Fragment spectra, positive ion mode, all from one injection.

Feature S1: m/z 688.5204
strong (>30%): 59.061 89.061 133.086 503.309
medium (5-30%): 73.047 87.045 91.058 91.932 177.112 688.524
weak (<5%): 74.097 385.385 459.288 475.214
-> C34H74NO12+; most likely C34H70O12 as [M+NH4]+. No structure assigned. Estimated probability 0.84. RT = 3.5 min.
Ranked candidates for C34H70O12 [M+NH4]+: CCCCCCCCCCCCOCCOCCOCCOCCOCCOCCOCCOCCOCCOCCOCCO 36% | CCCCCCCCCCC(C)OCCOCCOCCOCCOCCOCCOCCOCCOCCOCCOCCO (in silico) 4% | something else 60%
Peak formulas, by exact mass: 688.524 = C34H74NO12+ (precursor) | 503.309 = C22H47O12+ | 177.112 = C8H17O4+ | 133.086 = C6H13O3+ | 89.061 = C4H9O2+ | 87.045 = C4H7O2+

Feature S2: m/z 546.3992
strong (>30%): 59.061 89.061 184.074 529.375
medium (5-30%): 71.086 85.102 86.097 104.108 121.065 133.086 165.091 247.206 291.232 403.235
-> Precursor loses NH3 to 529.375. By mass alone: 104.108 C5H14NO+, 89.061 C4H9O2+, 86.097 C5H12N+, 85.102 C6H13+, 71.086 C5H11+, 59.061 C2H7N2+. Commonly read as 104.108 (choline), 89.061 (polyethylene glycol unit), though other structures fit. RT = 3.5 min

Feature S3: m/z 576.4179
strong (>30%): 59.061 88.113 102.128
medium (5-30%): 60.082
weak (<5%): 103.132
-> By mass alone: 102.128 C6H16N+, 88.113 C5H14N+, 60.082 C3H10N+, 59.061 C2H7N2+. RT = 3.5 min

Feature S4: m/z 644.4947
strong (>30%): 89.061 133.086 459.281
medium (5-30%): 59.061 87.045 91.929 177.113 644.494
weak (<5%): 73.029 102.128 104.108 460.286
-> C32H70NO11+; most likely C32H66O11 as [M+NH4]+. No structure assigned. Estimated probability 0.87. RT = 3.5 min.
Ranked candidates for C32H66O11 [M+NH4]+: CCCCCCCCCCCCOCCOCCOCCOCCOCCOCCOCCOCCOCCOCCO 37% | CC(C)CC(C)CC(CC(C)C)OCCOCCOCCOCCOCCOCCOCCOCCOCCOCCO 6% | CCCCCCCCCCC(C)OCCOCCOCCOCCOCCOCCOCCOCCOCCOCCO (in silico) 4% | something else 53%
Peak formulas, by exact mass: 644.494 = C32H70NO11+ (precursor) | 459.281 = C20H43O11+ | 177.113 = C8H17O4+ | 133.086 = C6H13O3+ | 89.061 = C4H9O2+ | 87.045 = C4H7O2+

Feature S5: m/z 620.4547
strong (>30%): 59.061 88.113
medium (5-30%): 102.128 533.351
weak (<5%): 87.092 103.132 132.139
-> Tentative composition C33H64NO9+. What was isolated is the M+2 isotope of that ion. RT = 3.5 min

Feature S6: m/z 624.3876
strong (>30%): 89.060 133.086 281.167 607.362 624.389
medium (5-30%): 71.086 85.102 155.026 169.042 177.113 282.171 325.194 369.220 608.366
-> Precursor loses NH3 to 607.362. Formula candidates: C30H59NO10P+ (94% of fragment height); C32H54N3O9+ (97% of fragment height). Under C30H59NO10P+: assigned ions: 607.362 C30H56O10P+, 325.194 C18H30O3P+, 177.113 C8H17O4+, 133.086 C6H13O3+, 89.060 C4H9O2+, 85.102 C6H13+, 71.086 C5H11+. RT = 3.5 min

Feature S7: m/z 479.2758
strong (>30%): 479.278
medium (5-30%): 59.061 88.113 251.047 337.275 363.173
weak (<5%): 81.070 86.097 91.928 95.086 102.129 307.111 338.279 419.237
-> By mass alone: 102.129 C6H16N+, 95.086 C7H11+, 88.113 C5H14N+, 86.097 C5H12N+, 81.070 C6H9+, 59.061 C2H7N2+. Commonly read as 86.097 (leucine or isoleucine immonium), though other structures fit. RT = 3.5 min

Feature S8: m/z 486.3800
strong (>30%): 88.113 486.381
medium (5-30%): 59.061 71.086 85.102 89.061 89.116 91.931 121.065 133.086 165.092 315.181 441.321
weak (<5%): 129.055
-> Tentative composition C27H52NO6+. Estimated probability 0.58. RT = 3.5 min.
Peak formulas, by exact mass: 486.381 = C27H52NO6+ (precursor) | 441.321 = C25H45O6+ (loss of C2H7N) | 315.181 = C16H27O6+ | 165.092 = C10H13O2+ | 121.065 = C8H9O+ | 85.102 = C6H13+ | 71.086 = C5H11+

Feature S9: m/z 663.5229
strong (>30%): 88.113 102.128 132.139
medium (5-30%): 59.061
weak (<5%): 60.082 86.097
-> By mass alone: 132.139 C7H18NO+, 102.128 C6H16N+, 88.113 C5H14N+, 59.061 C2H7N2+. RT = 3.5 min

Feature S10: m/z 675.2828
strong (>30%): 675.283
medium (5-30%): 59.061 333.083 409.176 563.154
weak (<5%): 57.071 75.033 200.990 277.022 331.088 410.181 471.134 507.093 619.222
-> Tentative composition C33H50NaO9P2+. Another ion of the same compound would help confirm this. Estimated probability 0.73. RT = 3.5 min.
Peak formulas, by exact mass: 675.283 = C33H50NaO9P2+ (precursor) | 619.222 = C29H42NaO9P2+ (loss of C4H8) | 507.093 = C21H26NaO9P2+ | 57.071 = C4H9+

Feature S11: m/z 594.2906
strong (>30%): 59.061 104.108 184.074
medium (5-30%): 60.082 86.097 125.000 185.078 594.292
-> By mass alone: 104.108 C5H14NO+, 86.097 C5H12N+, 60.082 C3H10N+, 59.061 C2H7N2+. Commonly read as 104.108 (choline), though other structures fit. RT = 3.5 min

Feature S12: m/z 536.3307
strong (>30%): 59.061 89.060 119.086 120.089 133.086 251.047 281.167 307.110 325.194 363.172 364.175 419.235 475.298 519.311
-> By mass alone: 119.086 C9H11+, 89.060 C4H9O2+, 59.061 C2H7N2+. Commonly read as 89.060 (polyethylene glycol unit), though other structures fit. RT = 3.5 min

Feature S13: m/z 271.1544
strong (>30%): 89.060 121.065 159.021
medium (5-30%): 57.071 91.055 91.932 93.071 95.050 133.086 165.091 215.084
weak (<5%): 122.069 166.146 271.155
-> Tentatively 2-[2-[2-(2-phenoxyethoxy)ethoxy]ethoxy]ethanol, OCCOCCOCCOCCOc1ccccc1 (C14H22O5, [M+H]+). Estimated probability 0.70. RT = 3.6 min.
Ranked candidates for C14H22O5 [M+H]+: 2-[2-[2-(2-phenoxyethoxy)ethoxy]ethoxy]ethanol, OCCOCCOCCOCCOc1ccccc1 70% | something else 30%
Peak formulas, by exact mass: 271.155 = C14H23O5+ (precursor) | 165.091 = C10H13O2+ | 133.086 = C6H13O3+ | 121.065 = C8H9O+ | 95.050 = C6H7O+ | 93.071 = C7H9+ | 91.055 = C7H7+ | 89.060 = C4H9O2+ | 57.071 = C4H9+

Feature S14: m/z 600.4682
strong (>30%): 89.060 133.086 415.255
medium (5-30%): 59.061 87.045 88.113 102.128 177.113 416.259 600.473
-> [M+NH4]+ of C30H62O10; probably Polidocanol, CCCCCCCCCCCCOCCOCCOCCOCCOCCOCCOCCOCCOCCO or a near isomer. Estimated probability 0.84. RT = 3.6 min.
Ranked candidates for C30H62O10 [M+NH4]+: Polidocanol, CCCCCCCCCCCCOCCOCCOCCOCCOCCOCCOCCOCCOCCO 84% | something else 16%
Peak formulas, by exact mass: 600.473 = C30H66NO10+ (precursor) | 415.255 = C18H39O10+ | 177.113 = C8H17O4+ | 133.086 = C6H13O3+ | 89.060 = C4H9O2+ | 87.045 = C4H7O2+

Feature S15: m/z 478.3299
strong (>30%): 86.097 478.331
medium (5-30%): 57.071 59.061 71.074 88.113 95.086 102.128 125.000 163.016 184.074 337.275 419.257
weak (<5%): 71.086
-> Likely the lipid LPC 16:0 (C24H50NO7P, [M+H-H2O]+). Estimated probability 0.80. RT = 3.6 min.
Peak formulas, by exact mass: 478.331 = C24H49NO6P+ (precursor) | 419.257 = C21H40O6P+ (loss of C3H9N) | 337.275 = C21H37O3+ | 163.016 = C5H8O4P+ | 125.000 = C2H6O4P+ | 102.128 = C6H16N+ | 95.086 = C7H11+ | 88.113 = C5H14N+ | 86.097 = C5H12N+ | 71.086 = C5H11+ | 57.071 = C4H9+

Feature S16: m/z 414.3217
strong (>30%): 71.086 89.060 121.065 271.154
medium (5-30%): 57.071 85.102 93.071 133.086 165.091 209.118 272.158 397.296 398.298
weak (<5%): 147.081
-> C23H44NO5+; most likely C23H40O5 as [M+NH4]+. No structure assigned. Estimated probability 0.97. RT = 3.6 min.
Ranked candidates for C23H40O5 [M+NH4]+: CCCCCCC(C)(C)c1ccc(OCCOCCOCCOCCO)cc1 30% | something else 70%
Peak formulas, by exact mass: 397.296 = C23H41O5+ (loss of NH3) | 271.154 = C14H23O5+ | 209.118 = C12H17O3+ | 165.091 = C10H13O2+ | 147.081 = C10H11O+ | 121.065 = C8H9O+ | 93.071 = C7H9+ | 85.102 = C6H13+ | 71.086 = C5H11+ | 57.071 = C4H9+

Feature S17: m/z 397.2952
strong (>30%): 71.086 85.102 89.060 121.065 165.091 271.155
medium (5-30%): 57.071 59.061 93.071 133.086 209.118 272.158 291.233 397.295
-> [M+H]+ of C23H40O5; a weak lead is nonoxynol 4, CCCCCCCCCc1ccc(OCCOCCOCCOCCO)cc1 or something close to it. Estimated probability 0.51. RT = 3.6 min.
Ranked candidates for C23H40O5 [M+H]+: CCCCCCC(C)(C)c1ccc(OCCOCCOCCOCCO)cc1 8% | nonoxynol 4, CCCCCCCCCc1ccc(OCCOCCOCCOCCO)cc1 7% | something else 85%
Peak formulas, by exact mass: 397.295 = C23H41O5+ (precursor) | 291.233 = C19H31O2+ | 271.155 = C14H23O5+ | 209.118 = C12H17O3+ | 165.091 = C10H13O2+ | 121.065 = C8H9O+ | 93.071 = C7H9+ | 85.102 = C6H13+ | 71.086 = C5H11+ | 57.071 = C4H9+

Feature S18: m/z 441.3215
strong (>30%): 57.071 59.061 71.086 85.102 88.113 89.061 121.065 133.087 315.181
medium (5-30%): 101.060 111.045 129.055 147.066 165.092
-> The ion is C25H45O6+. Estimated probability 0.99. RT = 3.6 min.
Peak formulas, by exact mass: 315.181 = C16H27O6+ | 165.092 = C10H13O2+ | 147.066 = C6H11O4+ | 129.055 = C6H9O3+ | 121.065 = C8H9O+ | 111.045 = C6H7O2+ | 101.060 = C5H9O2+ | 85.102 = C6H13+ | 71.086 = C5H11+ | 57.071 = C4H9+

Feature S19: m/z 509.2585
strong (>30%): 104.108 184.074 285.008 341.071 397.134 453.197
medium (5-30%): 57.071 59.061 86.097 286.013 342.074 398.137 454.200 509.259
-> Precursor loses C4H8 to 453.197. By mass alone: 104.108 C5H14NO+, 86.097 C5H12N+, 59.061 C2H7N2+, 57.071 C4H9+. Commonly read as 104.108 (choline), though other structures fit. RT = 3.6 min

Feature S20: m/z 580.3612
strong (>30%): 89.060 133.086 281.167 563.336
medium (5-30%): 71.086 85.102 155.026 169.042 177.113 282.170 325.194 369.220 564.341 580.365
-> Tentative composition C29H55ClNO8+. Estimated probability 0.64. RT = 3.6 min.
Ranked candidates for C29H51ClO8 [M+NH4]+: CCCCCCCCCc1ccc(OCCOCCOCCOCCOCCOCCOCCO)c(Cl)c1 (in silico) 18% | something else 82%
Peak formulas, by exact mass: 580.365 = C29H55ClNO8+ (precursor) | 563.336 = C29H52ClO8+ (loss of NH3) | 281.167 = C17H26ClO+ | 169.042 = C9H10ClO+ | 155.026 = C8H8ClO+ | 85.102 = C6H13+ | 71.086 = C5H11+

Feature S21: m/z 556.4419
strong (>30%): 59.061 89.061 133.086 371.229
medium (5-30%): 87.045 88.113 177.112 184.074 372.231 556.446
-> [M+NH4]+ of C28H58O9; a weak lead is Octaethylene glycol monododecyl ether, CCCCCCCCCCCCOCCOCCOCCOCCOCCOCCOCCOCCO or something close to it. Class: Organooxygen compounds. Estimated probability 0.70. RT = 3.6 min.
Ranked candidates for C28H58O9 [M+NH4]+: Octaethylene glycol monododecyl ether, CCCCCCCCCCCCOCCOCCOCCOCCOCCOCCOCCOCCO 70% | something else 30%
Peak formulas, by exact mass: 556.446 = C28H62NO9+ (precursor) | 371.229 = C16H35O9+ | 177.112 = C8H17O4+ | 133.086 = C6H13O3+ | 89.061 = C4H9O2+ | 87.045 = C4H7O2+

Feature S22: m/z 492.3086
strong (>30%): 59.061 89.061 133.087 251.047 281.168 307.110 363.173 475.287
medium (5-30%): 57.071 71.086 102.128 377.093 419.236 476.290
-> Tentative composition C25H47ClNO6+. Estimated probability 0.69. RT = 3.6 min.
Ranked candidates for C25H43ClO6 [M+NH4]+: CCCCCCCCCc1ccc(OCCOCCOCCOCCOCCO)c(Cl)c1 (in silico) 7% | CCCCCCC(C)(C)c1ccc(OCCOCCOCCOCCOCCO)c(Cl)c1 (in silico) 5% | something else 88%
Peak formulas, by exact mass: 475.287 = C25H44ClO6+ (loss of NH3) | 251.047 = C13H12ClO3+ | 71.086 = C5H11+ | 57.071 = C4H9+

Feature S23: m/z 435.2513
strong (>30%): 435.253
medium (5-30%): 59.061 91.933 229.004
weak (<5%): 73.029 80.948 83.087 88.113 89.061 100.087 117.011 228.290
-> By mass alone: 89.061 C4H9O2+, 88.113 C5H14N+, 83.087 C6H11+, 73.029 C3H5O2+, 59.061 C2H7N2+. RT = 3.6 min

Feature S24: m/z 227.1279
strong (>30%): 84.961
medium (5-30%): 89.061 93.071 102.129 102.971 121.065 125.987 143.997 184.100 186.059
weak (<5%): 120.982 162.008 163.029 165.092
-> Tentative composition C12H19O4+. Possibly formed in the source. Much of the strong signal is not assigned to this ion. RT = 3.7 min

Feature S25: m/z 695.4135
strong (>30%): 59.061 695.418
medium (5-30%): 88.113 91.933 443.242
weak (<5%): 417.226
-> By mass alone: 88.113 C5H14N+, 59.061 C2H7N2+. RT = 3.7 min

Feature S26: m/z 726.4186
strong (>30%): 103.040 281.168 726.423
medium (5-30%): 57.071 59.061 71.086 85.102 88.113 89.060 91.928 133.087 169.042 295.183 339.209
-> By mass alone: 103.040 C4H7O3+, 89.060 C4H9O2+, 88.113 C5H14N+, 85.102 C6H13+, 71.086 C5H11+, 59.061 C2H7N2+, 57.071 C4H9+. Commonly read as 89.060 (polyethylene glycol unit), though other structures fit. RT = 3.7 min

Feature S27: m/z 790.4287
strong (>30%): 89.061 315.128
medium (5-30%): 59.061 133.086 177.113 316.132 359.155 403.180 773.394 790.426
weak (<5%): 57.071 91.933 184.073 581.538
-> By mass alone: 89.061 C4H9O2+, 59.061 C2H7N2+. Commonly read as 89.061 (polyethylene glycol unit), though other structures fit. RT = 3.7 min

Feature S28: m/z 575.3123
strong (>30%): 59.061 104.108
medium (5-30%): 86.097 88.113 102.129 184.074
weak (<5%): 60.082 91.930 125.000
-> By mass alone: 104.108 C5H14NO+, 102.129 C6H16N+, 88.113 C5H14N+, 86.097 C5H12N+, 59.061 C2H7N2+. Commonly read as 104.108 (choline), though other structures fit. RT = 3.7 min

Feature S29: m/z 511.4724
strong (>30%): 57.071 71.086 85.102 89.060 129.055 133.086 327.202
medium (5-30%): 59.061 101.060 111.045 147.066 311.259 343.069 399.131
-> Tentative composition C32H63O4+. Estimated probability 0.83. RT = 3.7 min.
Peak formulas, by exact mass: 311.259 = C19H35O3+ | 147.066 = C6H11O4+ | 129.055 = C6H9O3+ | 111.045 = C6H7O2+ | 101.060 = C5H9O2+ | 85.102 = C6H13+ | 71.086 = C5H11+ | 57.071 = C4H9+

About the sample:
Sample origin: Homo sapiens
MS platform: Q-Exactive
Preparation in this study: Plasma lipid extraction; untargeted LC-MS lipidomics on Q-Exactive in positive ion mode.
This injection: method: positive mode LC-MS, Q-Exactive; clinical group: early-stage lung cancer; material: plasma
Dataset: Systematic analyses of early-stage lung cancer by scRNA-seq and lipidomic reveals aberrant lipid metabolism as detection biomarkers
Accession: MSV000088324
